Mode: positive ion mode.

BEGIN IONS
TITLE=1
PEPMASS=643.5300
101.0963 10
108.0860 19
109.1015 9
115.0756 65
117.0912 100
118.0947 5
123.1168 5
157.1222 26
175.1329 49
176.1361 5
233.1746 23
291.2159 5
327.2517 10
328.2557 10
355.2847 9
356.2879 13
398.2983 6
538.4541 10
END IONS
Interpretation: Ion formula probably C37H72NO7+. RT 514 s.

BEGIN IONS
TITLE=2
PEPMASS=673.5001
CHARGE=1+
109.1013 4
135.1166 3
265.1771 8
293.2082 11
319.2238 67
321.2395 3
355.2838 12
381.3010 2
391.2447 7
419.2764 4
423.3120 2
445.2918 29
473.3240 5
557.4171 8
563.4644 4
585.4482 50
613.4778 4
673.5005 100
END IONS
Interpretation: By mass alone: 109.1013 C8H13+. Formula: undetermined. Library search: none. RT 517 s.

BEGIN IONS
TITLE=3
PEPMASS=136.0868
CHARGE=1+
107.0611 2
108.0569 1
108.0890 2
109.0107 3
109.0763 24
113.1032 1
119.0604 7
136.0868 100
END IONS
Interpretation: By mass alone: 119.0604 C7H7N2+, 109.0763 C6H9N2+. Formula: undetermined. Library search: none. RT 516 s.

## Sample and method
Organisms in the study include: Homo sapiens, Felis catus
MS platform: qExactive
Preparation in this study: Swabs extracted 2 h in 70% methanol, dried, redissolved in methanol; Vanquish UHPLC C18 Kinetex column, water/acetonitrile with 0.1% formic acid gradient, QExactive positive mode data-dependent MS/MS.
Method: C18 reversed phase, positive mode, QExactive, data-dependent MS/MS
Extract: 70% methanol swab extract
Study: Fermentation Festival Samples GNPS
Tags: Fermentation
Accession: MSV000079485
